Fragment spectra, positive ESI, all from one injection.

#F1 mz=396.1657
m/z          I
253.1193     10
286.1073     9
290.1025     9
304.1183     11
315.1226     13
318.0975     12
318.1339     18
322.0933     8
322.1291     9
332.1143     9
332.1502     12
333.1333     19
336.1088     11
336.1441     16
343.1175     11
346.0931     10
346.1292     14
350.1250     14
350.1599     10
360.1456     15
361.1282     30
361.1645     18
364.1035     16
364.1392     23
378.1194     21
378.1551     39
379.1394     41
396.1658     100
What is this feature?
Ion formula C19H26NO8+; adduct and structure open. Confidence 0.97. RT 4.2 min.
Assigned peaks: 286.1073 = C16H16NO4+ | 290.1025 = C15H16NO5+ | 304.1183 = C16H18NO5+ (loss of C3H8O3) | 315.1226 = C18H19O5+ (loss of CH7NO3) | 318.0975 = C16H16NO6+ (loss of C3H10O2) | 318.1339 = C17H20NO5+ (loss of C2H6O3) | 333.1333 = C18H21O6+ (loss of CH5NO2) | 336.1441 = C17H22NO6+ (loss of C2H4O2) | 343.1175 = C19H19O6+ (loss of 2 H2O + NH3) | 350.1599 = C18H24NO6+ (loss of CH2O2) | 361.1282 = C19H21O7+ (loss of H2O + NH3) | 364.1392 = C18H22NO7+ (loss of CH4O) | 378.1551 = C19H24NO7+ (loss of H2O) | 396.1658 = C19H26NO8+ (precursor)

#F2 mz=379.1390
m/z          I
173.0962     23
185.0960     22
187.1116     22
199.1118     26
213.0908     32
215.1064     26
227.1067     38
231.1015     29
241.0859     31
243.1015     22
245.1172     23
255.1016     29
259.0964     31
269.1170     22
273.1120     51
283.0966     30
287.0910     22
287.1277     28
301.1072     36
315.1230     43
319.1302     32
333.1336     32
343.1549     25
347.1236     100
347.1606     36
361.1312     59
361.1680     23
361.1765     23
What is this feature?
Likely formula C19H22O8 ([M+H]+, ion C19H23O8+). Confidence 0.86. RT 4.2 min.
Assigned peaks: 173.0962 = C12H13O+ | 185.0960 = C13H13O+ | 187.1116 = C13H15O+ | 199.1118 = C14H15O+ | 213.0908 = C14H13O2+ | 215.1064 = C14H15O2+ | 227.1067 = C15H15O2+ | 231.1015 = C14H15O3+ | 241.0859 = C15H13O3+ | 243.1015 = C15H15O3+ | 245.1172 = C15H17O3+ | 255.1016 = C16H15O3+ | 259.0964 = C15H15O4+ | 269.1170 = C17H17O3+ | 273.1120 = C16H17O4+ | 283.0966 = C17H15O4+ (loss of C2H8O4) | 287.0910 = C16H15O5+ (loss of C3H8O3) | 287.1277 = C17H19O4+ (loss of C2H4O4) | 301.1072 = C17H17O5+ (loss of C2H6O3) | 315.1230 = C18H19O5+ (loss of CH2O2 + H2O) | 333.1336 = C18H21O6+ (loss of CH2O2)

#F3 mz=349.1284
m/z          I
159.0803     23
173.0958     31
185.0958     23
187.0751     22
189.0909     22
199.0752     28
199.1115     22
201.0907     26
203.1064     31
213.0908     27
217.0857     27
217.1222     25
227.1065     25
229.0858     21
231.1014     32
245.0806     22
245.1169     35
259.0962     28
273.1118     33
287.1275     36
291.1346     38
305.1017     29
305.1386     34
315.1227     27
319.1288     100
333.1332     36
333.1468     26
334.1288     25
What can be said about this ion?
Likely formula C18H20O7 ([M+H]+, ion C18H21O7+). This scan alone may not settle the call. Confidence 0.88. RT 4.2 min.
Assigned peaks: 159.0803 = C11H11O+ | 173.0958 = C12H13O+ | 185.0958 = C13H13O+ | 187.0751 = C12H11O2+ | 189.0909 = C12H13O2+ | 199.0752 = C13H11O2+ | 199.1115 = C14H15O+ | 201.0907 = C13H13O2+ | 203.1064 = C13H15O2+ | 213.0908 = C14H13O2+ | 217.0857 = C13H13O3+ | 217.1222 = C14H17O2+ | 227.1065 = C15H15O2+ | 229.0858 = C14H13O3+ | 231.1014 = C14H15O3+ | 245.0806 = C14H13O4+ | 245.1169 = C15H17O3+ | 259.0962 = C15H15O4+ (loss of C3H6O3) | 273.1118 = C16H17O4+ (loss of C2H4O3) | 287.1275 = C17H19O4+ (loss of CH2O3) | 305.1017 = C16H17O6+ (loss of C2H4O) | 305.1386 = C17H21O5+ (loss of CO2)

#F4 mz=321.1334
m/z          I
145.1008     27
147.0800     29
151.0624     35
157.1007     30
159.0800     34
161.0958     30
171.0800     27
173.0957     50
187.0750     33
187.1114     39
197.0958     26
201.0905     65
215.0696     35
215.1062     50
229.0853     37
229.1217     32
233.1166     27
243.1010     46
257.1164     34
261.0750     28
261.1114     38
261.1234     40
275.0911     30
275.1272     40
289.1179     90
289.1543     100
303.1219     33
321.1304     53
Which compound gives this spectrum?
Likely formula C17H20O6 ([M+H]+, ion C17H21O6+). Confidence 0.93. RT 4.2 min.
Assigned peaks: 145.1008 = C11H13+ | 147.0800 = C10H11O+ | 157.1007 = C12H13+ | 159.0800 = C11H11O+ | 161.0958 = C11H13O+ | 171.0800 = C12H11O+ | 173.0957 = C12H13O+ | 187.0750 = C12H11O2+ | 187.1114 = C13H15O+ | 197.0958 = C14H13O+ | 201.0905 = C13H13O2+ | 215.0696 = C13H11O3+ | 215.1062 = C14H15O2+ | 229.0853 = C14H13O3+ (loss of C3H8O3) | 229.1217 = C15H17O2+ (loss of C2H4O4) | 233.1166 = C14H17O3+ (loss of C3H4O3) | 243.1010 = C15H15O3+ (loss of C2H6O3) | 257.1164 = C16H17O3+ (loss of CH2O2 + H2O) | 261.0750 = C14H13O5+ (loss of C3H8O) | 261.1114 = C15H17O4+ (loss of C2H4O2) | 275.0911 = C15H15O5+ (loss of C2H6O) | 275.1272 = C16H19O4+ (loss of CH2O2) | 303.1219 = C17H19O5+ (loss of H2O) | 321.1304 = C17H21O6+ (precursor)

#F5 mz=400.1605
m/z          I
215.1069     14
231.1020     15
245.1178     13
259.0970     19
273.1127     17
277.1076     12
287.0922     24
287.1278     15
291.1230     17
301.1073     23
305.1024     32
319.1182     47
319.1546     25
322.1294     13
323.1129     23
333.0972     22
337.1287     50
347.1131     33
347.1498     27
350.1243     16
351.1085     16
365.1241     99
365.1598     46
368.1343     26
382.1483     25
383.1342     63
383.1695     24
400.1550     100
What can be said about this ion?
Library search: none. Tentative formulas, best first: C19H30NO4S2+ (73% of fragment height). Losses from the precursor: NH3 to 383.1342, H2O to 382.1483, CH4O to 368.1343. RT 4.3 min.

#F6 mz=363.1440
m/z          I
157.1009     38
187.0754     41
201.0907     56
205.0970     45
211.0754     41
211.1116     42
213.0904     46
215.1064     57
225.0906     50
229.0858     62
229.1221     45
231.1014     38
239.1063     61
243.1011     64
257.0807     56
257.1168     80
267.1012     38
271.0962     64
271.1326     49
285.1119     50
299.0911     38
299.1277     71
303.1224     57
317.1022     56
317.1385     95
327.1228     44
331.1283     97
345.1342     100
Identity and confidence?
Likely formula C19H22O7 ([M+H]+, ion C19H23O7+). Confidence 0.92. RT 4.4 min.
Assigned peaks: 157.1009 = C12H13+ | 187.0754 = C12H11O2+ | 201.0907 = C13H13O2+ | 211.0754 = C14H11O2+ | 211.1116 = C15H15O+ | 213.0904 = C14H13O2+ | 215.1064 = C14H15O2+ | 225.0906 = C15H13O2+ | 229.0858 = C14H13O3+ | 229.1221 = C15H17O2+ | 231.1014 = C14H15O3+ | 239.1063 = C16H15O2+ | 243.1011 = C15H15O3+ | 257.0807 = C15H13O4+ | 257.1168 = C16H17O3+ | 267.1012 = C17H15O3+ (loss of C2H8O4) | 271.0962 = C16H15O4+ (loss of C3H8O3) | 271.1326 = C17H19O3+ (loss of C2H4O4) | 285.1119 = C17H17O4+ (loss of C2H6O3) | 299.0911 = C17H15O5+ (loss of C2H8O2) | 299.1277 = C18H19O4+ (loss of CH2O2 + H2O) | 303.1224 = C17H19O5+ (loss of C2H4O2) | 317.1022 = C17H17O6+ (loss of C2H6O) | 317.1385 = C18H21O5+ (loss of CH2O2) | 327.1228 = C19H19O5+ (loss of 2 H2O)

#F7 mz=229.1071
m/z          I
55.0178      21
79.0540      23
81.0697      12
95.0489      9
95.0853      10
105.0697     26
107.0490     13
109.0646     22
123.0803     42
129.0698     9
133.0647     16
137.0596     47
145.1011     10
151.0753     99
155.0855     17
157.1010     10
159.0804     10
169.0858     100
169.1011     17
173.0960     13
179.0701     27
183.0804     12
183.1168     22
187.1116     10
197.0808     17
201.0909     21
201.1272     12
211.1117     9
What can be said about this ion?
Likely formula C11H16O5 ([M+H]+, ion C11H17O5+). Confidence 0.85. RT 4.4 min.
Assigned peaks: 55.0178 = C3H3O+ | 79.0540 = C6H7+ | 81.0697 = C6H9+ | 95.0489 = C6H7O+ | 95.0853 = C7H11+ | 105.0697 = C8H9+ | 107.0490 = C7H7O+ | 109.0646 = C7H9O+ | 123.0803 = C8H11O+ | 129.0698 = C10H9+ | 133.0647 = C9H9O+ (loss of C2H8O4) | 137.0596 = C8H9O2+ (loss of C3H8O3) | 151.0753 = C9H11O2+ (loss of C2H6O3) | 169.0858 = C9H13O3+ (loss of C2H4O2) | 179.0701 = C10H11O3+ (loss of CH6O2) | 197.0808 = C10H13O4+ (loss of CH4O)

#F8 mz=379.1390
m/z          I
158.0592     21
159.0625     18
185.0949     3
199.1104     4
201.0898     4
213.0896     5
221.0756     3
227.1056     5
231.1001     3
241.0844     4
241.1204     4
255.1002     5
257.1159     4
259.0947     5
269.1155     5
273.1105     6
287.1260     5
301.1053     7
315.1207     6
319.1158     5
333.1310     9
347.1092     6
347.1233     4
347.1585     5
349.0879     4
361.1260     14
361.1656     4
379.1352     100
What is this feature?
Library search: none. No formula scored well. RT 4.4 min.

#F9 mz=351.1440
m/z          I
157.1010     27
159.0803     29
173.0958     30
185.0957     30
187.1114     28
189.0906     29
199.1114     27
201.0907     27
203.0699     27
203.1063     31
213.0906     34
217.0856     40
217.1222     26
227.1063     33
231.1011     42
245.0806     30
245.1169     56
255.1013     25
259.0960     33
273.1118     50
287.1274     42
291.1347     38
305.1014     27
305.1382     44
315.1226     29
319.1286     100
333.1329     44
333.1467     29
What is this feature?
Likely formula C18H22O7 ([M+H]+, ion C18H23O7+). Confidence 0.90. RT 4.5 min.
Assigned peaks: 157.1010 = C12H13+ | 159.0803 = C11H11O+ | 173.0958 = C12H13O+ | 185.0957 = C13H13O+ | 187.1114 = C13H15O+ | 189.0906 = C12H13O2+ | 199.1114 = C14H15O+ | 201.0907 = C13H13O2+ | 203.0699 = C12H11O3+ | 203.1063 = C13H15O2+ | 213.0906 = C14H13O2+ | 217.0856 = C13H13O3+ | 217.1222 = C14H17O2+ | 227.1063 = C15H15O2+ | 231.1011 = C14H15O3+ | 245.0806 = C14H13O4+ | 245.1169 = C15H17O3+ | 255.1013 = C16H15O3+ (loss of C2H8O4) | 259.0960 = C15H15O4+ (loss of C3H8O3) | 273.1118 = C16H17O4+ (loss of C2H6O3) | 287.1274 = C17H19O4+ (loss of CH2O2 + H2O) | 305.1014 = C16H17O6+ (loss of C2H6O) | 305.1382 = C17H21O5+ (loss of CH2O2) | 315.1226 = C18H19O5+ (loss of 2 H2O) | 333.1329 = C18H21O6+ (loss of H2O)

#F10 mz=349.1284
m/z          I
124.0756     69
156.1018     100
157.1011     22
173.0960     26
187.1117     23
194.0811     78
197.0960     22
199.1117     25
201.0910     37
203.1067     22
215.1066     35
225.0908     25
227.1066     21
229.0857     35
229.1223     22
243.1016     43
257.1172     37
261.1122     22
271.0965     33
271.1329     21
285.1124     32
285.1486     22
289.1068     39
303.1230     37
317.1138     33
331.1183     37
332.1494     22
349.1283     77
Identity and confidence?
Likely formula C18H20O7 ([M+H]+, ion C18H21O7+). Confidence 0.96. RT 4.5 min.
Assigned peaks: 157.1011 = C12H13+ | 173.0960 = C12H13O+ | 187.1117 = C13H15O+ | 197.0960 = C14H13O+ | 199.1117 = C14H15O+ | 201.0910 = C13H13O2+ | 203.1067 = C13H15O2+ | 215.1066 = C14H15O2+ | 225.0908 = C15H13O2+ | 227.1066 = C15H15O2+ | 229.0857 = C14H13O3+ | 229.1223 = C15H17O2+ | 243.1016 = C15H15O3+ | 257.1172 = C16H17O3+ (loss of C2H4O4) | 261.1122 = C15H17O4+ (loss of C3H4O3) | 271.0965 = C16H15O4+ (loss of C2H6O3) | 271.1329 = C17H19O3+ (loss of CH2O4) | 285.1124 = C17H17O4+ (loss of CH2O2 + H2O) | 289.1068 = C16H17O5+ (loss of C2H4O2) | 303.1230 = C17H19O5+ (loss of CH2O2) | 349.1283 = C18H21O7+ (precursor)

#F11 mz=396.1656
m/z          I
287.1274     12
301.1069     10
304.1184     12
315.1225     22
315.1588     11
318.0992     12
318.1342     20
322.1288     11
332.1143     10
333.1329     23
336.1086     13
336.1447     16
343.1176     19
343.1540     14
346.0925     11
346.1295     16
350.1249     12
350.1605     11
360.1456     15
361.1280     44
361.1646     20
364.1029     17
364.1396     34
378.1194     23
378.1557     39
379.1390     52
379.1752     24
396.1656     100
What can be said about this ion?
Ion formula C19H26NO8+; adduct and structure open. RT 4.5 min.

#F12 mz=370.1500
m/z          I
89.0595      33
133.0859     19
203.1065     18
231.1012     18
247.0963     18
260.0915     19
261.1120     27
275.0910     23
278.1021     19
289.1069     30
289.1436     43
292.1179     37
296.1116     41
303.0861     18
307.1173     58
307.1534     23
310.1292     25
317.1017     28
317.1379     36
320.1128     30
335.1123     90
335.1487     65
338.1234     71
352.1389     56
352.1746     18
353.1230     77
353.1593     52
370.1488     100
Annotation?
Ion formula C17H24NO8+; adduct and structure open. This scan alone may not settle the call. Confidence 0.95. RT 4.5 min.
Assigned peaks: 89.0595 = C4H9O2+ | 133.0859 = C6H13O3+ | 203.1065 = C13H15O2+ | 231.1012 = C14H15O3+ | 247.0963 = C14H15O4+ | 260.0915 = C14H14NO4+ | 261.1120 = C15H17O4+ | 275.0910 = C15H15O5+ (loss of C2H9NO3) | 278.1021 = C14H16NO5+ (loss of C3H8O3) | 289.1069 = C16H17O5+ (loss of CH7NO3) | 292.1179 = C15H18NO5+ (loss of C2H6O3) | 296.1116 = C14H18NO6+ (loss of C3H6O2) | 303.0861 = C16H15O6+ (loss of CH9NO2) | 307.1173 = C16H19O6+ (loss of CH5NO2) | 317.1017 = C17H17O6+ (loss of 2 H2O + NH3) | 320.1128 = C16H18NO6+ (loss of CH6O2) | 335.1123 = C17H19O7+ (loss of H2O + NH3) | 338.1234 = C16H20NO7+ (loss of CH4O) | 352.1389 = C17H22NO7+ (loss of H2O) | 353.1230 = C17H21O8+ (loss of NH3) | 370.1488 = C17H24NO8+ (precursor)

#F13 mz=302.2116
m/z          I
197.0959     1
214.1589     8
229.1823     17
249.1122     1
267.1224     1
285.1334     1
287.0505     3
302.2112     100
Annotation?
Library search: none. Tentative formulas, best first: C19H28NO2+ (58% of fragment height). The first would be C19H27NO2 as [M+H]+. RT 4.6 min.

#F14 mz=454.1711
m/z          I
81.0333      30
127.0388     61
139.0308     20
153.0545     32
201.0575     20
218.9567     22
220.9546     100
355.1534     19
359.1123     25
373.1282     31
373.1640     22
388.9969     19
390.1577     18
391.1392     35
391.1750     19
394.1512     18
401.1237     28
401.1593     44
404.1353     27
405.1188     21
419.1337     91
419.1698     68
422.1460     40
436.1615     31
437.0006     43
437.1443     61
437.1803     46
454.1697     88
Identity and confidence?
Ion formula C21H28NO10+; adduct and structure open. RT 4.6 min.

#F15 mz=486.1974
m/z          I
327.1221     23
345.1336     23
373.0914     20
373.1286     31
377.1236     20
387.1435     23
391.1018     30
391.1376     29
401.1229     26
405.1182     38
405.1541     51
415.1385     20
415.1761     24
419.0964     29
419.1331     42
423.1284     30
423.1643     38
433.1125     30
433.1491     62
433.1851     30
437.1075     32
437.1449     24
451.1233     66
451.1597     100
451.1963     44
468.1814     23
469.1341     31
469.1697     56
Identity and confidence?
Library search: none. No formula scored well. Losses from the precursor: NH3 to 469.1697, H2O + NH3 to 451.1597. RT 4.7 min.

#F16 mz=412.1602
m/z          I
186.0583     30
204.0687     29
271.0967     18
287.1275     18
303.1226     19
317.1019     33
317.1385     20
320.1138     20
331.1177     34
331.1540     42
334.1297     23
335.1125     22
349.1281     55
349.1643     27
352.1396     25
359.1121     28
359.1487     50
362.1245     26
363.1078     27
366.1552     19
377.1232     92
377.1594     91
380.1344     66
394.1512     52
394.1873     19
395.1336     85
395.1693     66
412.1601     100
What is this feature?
Ion formula probably C19H26NO9+. Confidence 0.76. RT 4.7 min.
Assigned peaks: 271.0967 = C16H15O4+ | 287.1275 = C17H19O4+ | 303.1226 = C17H19O5+ | 317.1019 = C17H17O6+ (loss of C2H9NO3) | 317.1385 = C18H21O5+ (loss of CH5NO4) | 331.1177 = C18H19O6+ (loss of CH7NO3) | 335.1125 = C17H19O7+ (loss of C2H7NO2) | 349.1281 = C18H21O7+ (loss of CH5NO2) | 359.1121 = C19H19O7+ (loss of 2 H2O + NH3) | 363.1078 = C18H19O8+ (loss of CH7NO) | 366.1552 = C18H24NO7+ (loss of CH2O2) | 377.1232 = C19H21O8+ (loss of H2O + NH3) | 380.1344 = C18H22NO8+ (loss of CH4O) | 395.1336 = C19H23O9+ (loss of NH3) | 412.1601 = C19H26NO9+ (precursor)

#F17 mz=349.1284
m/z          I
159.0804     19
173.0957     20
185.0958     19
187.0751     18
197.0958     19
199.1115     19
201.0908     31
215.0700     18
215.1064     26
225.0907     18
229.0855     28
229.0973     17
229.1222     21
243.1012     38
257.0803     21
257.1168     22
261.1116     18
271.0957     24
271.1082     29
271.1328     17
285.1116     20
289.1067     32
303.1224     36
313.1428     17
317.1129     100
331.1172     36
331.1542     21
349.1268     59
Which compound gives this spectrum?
Ion formula C18H21O7+; adduct and structure open. Possibly formed in the source. Confidence 1.00. RT 4.7 min.
Assigned peaks: 159.0804 = C11H11O+ | 173.0957 = C12H13O+ | 185.0958 = C13H13O+ | 187.0751 = C12H11O2+ | 197.0958 = C14H13O+ | 199.1115 = C14H15O+ | 201.0908 = C13H13O2+ | 215.0700 = C13H11O3+ | 215.1064 = C14H15O2+ | 225.0907 = C15H13O2+ | 229.0855 = C14H13O3+ | 229.1222 = C15H17O2+ | 243.1012 = C15H15O3+ | 257.0803 = C15H13O4+ (loss of C3H8O3) | 257.1168 = C16H17O3+ (loss of C2H4O4) | 261.1116 = C15H17O4+ (loss of C3H4O3) | 271.0957 = C16H15O4+ (loss of C2H6O3) | 271.1328 = C17H19O3+ (loss of CH2O4) | 285.1116 = C17H17O4+ (loss of CH2O2 + H2O) | 289.1067 = C16H17O5+ (loss of C2H4O2) | 303.1224 = C17H19O5+ (loss of CH2O2) | 331.1172 = C18H19O6+ (loss of H2O) | 349.1268 = C18H21O7+ (precursor)

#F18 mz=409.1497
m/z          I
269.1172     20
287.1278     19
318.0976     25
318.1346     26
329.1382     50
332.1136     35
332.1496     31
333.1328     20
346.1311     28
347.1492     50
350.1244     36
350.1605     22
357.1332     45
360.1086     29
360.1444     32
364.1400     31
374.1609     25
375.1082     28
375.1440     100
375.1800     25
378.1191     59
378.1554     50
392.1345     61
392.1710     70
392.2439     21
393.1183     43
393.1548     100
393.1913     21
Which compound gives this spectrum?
Likely formula C20H24O9 ([M+H]+, ion C20H25O9+). RT 4.7 min.

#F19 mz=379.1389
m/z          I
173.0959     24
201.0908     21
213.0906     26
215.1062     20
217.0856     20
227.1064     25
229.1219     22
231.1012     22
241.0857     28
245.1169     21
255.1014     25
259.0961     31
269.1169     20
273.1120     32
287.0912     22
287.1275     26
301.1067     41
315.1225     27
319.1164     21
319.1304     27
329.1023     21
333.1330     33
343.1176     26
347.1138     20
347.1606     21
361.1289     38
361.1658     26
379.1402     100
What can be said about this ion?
Likely formula C19H22O8 ([M+H]+, ion C19H23O8+). Confidence 0.70. RT 4.8 min.
Assigned peaks: 173.0959 = C12H13O+ | 201.0908 = C13H13O2+ | 213.0906 = C14H13O2+ | 215.1062 = C14H15O2+ | 217.0856 = C13H13O3+ | 227.1064 = C15H15O2+ | 229.1219 = C15H17O2+ | 231.1012 = C14H15O3+ | 241.0857 = C15H13O3+ | 245.1169 = C15H17O3+ | 255.1014 = C16H15O3+ | 259.0961 = C15H15O4+ | 269.1169 = C17H17O3+ | 273.1120 = C16H17O4+ | 287.0912 = C16H15O5+ (loss of C3H8O3) | 287.1275 = C17H19O4+ (loss of C2H4O4) | 301.1067 = C17H17O5+ (loss of C2H6O3) | 315.1225 = C18H19O5+ (loss of CH2O2 + H2O) | 319.1164 = C17H19O6+ (loss of C2H4O2) | 329.1023 = C18H17O6+ (loss of CH6O2) | 333.1330 = C18H21O6+ (loss of CH2O2) | 343.1176 = C19H19O6+ (loss of 2 H2O) | 379.1402 = C19H23O8+ (precursor)

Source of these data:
Acquired on: Orbitrap Fusion Lumos
Method: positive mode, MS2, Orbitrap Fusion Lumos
Material: marine dissolved organic matter
Data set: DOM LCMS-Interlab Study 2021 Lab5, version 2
